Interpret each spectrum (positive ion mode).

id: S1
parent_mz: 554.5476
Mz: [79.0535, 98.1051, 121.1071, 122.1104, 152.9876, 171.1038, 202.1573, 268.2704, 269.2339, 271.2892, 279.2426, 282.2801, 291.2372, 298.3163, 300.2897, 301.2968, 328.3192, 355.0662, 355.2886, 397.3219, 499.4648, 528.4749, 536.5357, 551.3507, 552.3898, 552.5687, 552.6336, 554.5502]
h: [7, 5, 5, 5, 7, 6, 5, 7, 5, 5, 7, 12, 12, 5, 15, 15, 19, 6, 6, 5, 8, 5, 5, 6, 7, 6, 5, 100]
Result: Mass differences fit H2O to 536.5357. Low-mass fragments fit 79.0535 C6H7+. It comes off at 11.8 min.

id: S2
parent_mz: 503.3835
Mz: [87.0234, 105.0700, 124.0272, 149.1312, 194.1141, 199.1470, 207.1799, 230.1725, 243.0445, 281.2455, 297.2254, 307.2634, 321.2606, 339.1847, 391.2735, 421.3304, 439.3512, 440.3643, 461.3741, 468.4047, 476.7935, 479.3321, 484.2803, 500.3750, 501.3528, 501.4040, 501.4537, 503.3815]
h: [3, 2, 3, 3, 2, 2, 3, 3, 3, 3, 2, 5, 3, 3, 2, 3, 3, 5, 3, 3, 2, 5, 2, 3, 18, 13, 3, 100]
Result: Low-mass fragments fit 105.0700 C8H9+. It comes off at 11.0 min.

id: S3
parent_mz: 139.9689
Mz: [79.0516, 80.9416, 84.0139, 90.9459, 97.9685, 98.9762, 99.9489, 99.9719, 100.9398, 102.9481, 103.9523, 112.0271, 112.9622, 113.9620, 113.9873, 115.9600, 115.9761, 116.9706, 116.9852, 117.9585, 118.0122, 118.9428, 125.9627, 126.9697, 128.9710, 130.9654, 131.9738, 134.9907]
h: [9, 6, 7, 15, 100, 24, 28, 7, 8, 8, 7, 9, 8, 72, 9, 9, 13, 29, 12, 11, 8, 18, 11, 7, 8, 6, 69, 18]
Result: Likely inorganic or metal-containing ion. It comes off at 15.0 min.

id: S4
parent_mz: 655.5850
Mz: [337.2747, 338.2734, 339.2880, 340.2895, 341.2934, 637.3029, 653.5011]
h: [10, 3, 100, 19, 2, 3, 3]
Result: Composition C38H80NaO6+; not identified further. A better scan would help confirm this. It comes off at 10.2 min.

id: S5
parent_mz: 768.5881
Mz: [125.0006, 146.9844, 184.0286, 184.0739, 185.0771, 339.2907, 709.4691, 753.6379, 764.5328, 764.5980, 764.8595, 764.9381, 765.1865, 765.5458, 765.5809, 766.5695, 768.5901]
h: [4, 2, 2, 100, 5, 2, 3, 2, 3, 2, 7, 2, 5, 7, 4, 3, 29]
annotation: ["C2H6O4P+", null, null, "C5H15NO4P+", null, null, null, null, null, null, null, null, null, null, null, null, "C44H83NO7P+ precursor"]
Result: Composition C44H83NO7P+; not identified further. Class: Glycerophospholipids. A better scan would help confirm this. It comes off at 12.8 min.

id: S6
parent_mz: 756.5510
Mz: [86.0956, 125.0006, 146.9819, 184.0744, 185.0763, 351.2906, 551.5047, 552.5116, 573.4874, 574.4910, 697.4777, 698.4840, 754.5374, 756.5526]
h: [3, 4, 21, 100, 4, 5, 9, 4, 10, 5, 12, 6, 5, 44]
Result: Ion formula probably C42H79NO8P+. It comes off at 10.4 min.

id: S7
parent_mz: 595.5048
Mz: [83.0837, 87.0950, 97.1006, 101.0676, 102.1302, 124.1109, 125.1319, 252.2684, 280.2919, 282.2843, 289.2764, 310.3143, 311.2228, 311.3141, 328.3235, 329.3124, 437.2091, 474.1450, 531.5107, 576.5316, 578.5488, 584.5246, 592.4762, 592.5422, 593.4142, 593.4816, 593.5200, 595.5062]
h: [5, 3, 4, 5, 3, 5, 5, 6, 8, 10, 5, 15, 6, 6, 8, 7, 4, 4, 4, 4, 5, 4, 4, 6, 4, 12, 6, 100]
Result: Low-mass fragments fit 125.1319 C9H17+, 97.1006 C7H13+. It comes off at 14.4 min.

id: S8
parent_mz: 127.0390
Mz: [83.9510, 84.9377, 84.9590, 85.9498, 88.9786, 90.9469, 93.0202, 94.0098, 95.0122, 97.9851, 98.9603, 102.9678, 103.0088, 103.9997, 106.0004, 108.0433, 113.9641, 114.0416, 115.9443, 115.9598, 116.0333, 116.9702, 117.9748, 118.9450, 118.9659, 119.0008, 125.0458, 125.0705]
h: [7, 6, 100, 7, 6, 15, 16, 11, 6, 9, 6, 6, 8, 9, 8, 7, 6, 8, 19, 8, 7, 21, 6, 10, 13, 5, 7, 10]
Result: Low-mass fragments fit 95.0122 C5H3O2+. It comes off at 15.0 min.

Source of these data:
Organism: Mus musculus
Mass spectrometer: maXis
Run details: method: reverse phase C18, ESI positive, maXis Impact HD; extract: ethanol-water (9:1); time: 11 months; material: feces; treatment: high-fat diet; genotype: Iga knockout; health: obese no IgA; antibiotics: none; strain: C57Bl/6
Title: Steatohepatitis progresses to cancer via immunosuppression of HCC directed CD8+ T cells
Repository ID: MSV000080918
